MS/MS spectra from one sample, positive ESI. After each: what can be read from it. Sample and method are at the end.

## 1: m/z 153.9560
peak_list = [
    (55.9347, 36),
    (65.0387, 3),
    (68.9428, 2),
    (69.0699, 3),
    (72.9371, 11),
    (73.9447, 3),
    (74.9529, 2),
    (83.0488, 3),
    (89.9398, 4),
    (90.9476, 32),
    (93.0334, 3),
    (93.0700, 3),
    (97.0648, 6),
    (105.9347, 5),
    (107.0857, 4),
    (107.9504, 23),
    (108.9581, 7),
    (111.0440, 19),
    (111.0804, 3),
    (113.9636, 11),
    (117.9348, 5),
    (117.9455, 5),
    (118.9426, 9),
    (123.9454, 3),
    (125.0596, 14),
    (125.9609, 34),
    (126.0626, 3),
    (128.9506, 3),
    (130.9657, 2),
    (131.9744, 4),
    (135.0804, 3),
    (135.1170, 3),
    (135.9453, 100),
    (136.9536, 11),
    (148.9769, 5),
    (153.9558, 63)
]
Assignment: Likely iron adduct ion: FeC2H5NO2Na+. It comes off at 31 s.

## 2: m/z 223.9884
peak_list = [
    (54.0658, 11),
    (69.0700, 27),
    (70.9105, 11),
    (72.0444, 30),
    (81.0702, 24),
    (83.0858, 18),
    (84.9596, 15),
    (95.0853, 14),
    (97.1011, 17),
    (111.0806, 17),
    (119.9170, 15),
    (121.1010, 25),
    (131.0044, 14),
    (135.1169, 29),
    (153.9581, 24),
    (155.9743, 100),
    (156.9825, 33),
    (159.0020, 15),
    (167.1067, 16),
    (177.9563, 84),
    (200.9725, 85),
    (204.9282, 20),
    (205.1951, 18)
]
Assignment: No formula scored well. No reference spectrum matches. It comes off at 32 s.

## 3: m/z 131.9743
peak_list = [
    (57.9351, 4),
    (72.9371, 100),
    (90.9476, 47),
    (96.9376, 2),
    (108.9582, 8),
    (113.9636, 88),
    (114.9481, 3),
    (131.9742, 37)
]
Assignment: Reads as inorganic or metal-containing ion. It comes off at 32 s.

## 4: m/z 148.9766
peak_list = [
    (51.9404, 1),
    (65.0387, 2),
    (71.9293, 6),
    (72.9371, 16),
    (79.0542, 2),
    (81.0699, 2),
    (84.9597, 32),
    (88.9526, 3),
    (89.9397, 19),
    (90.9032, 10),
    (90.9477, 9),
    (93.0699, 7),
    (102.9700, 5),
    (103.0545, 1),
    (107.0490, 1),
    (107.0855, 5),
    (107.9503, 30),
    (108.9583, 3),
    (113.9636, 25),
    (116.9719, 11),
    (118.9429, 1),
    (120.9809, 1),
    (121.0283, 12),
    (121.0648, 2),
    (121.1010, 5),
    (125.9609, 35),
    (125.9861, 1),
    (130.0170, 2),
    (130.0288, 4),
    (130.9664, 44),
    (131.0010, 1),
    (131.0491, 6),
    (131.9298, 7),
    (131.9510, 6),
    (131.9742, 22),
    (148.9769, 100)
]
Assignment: Reads as inorganic or metal-containing ion. It comes off at 33 s.

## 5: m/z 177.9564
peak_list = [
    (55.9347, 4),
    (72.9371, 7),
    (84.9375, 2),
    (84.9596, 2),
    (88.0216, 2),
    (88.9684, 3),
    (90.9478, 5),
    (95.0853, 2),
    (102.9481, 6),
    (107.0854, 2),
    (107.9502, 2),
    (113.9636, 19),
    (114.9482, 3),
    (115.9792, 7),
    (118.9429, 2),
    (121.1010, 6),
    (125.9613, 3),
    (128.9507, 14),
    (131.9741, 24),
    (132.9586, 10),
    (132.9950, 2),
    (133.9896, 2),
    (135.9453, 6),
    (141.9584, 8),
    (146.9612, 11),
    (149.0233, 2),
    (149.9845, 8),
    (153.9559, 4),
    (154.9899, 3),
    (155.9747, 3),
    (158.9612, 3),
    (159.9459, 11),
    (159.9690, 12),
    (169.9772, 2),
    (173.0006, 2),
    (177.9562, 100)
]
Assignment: Reads as inorganic or metal-containing ion. It comes off at 33 s.

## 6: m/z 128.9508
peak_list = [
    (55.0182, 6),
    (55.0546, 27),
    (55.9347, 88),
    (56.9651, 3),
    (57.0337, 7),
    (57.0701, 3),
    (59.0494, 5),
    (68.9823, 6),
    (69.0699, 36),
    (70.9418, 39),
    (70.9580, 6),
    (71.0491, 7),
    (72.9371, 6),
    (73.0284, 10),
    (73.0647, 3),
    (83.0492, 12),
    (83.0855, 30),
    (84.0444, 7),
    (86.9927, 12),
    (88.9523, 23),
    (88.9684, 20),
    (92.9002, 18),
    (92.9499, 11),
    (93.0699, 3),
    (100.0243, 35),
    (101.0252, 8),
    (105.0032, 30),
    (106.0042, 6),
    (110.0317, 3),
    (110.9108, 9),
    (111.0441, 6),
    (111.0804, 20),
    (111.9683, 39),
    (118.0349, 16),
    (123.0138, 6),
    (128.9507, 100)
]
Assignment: Likely iron adduct ion: FeC2H3NO2+. This scan alone may not settle the call. It comes off at 34 s.

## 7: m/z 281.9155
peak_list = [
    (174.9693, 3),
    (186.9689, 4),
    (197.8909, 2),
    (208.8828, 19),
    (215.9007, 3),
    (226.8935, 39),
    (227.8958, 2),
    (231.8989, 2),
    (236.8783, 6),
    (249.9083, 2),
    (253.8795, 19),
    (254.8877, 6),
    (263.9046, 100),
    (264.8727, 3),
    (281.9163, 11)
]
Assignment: Reads as inorganic or metal-containing ion. It comes off at 35 s.

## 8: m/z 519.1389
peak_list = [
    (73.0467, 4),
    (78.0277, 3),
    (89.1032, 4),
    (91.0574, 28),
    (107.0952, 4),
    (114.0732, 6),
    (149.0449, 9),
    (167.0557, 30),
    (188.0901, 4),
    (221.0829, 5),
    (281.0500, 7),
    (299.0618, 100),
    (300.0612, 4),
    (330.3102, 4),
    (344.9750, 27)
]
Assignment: Reads as siloxane background ion. It comes off at 35 s.

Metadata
Acquired on: Q Exactive
Study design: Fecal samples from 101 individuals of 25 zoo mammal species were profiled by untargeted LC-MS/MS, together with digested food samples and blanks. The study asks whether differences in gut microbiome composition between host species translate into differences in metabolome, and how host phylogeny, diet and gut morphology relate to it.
Run type: blank
Method: LC-MS/MS, Q Exactive, DDA
Project: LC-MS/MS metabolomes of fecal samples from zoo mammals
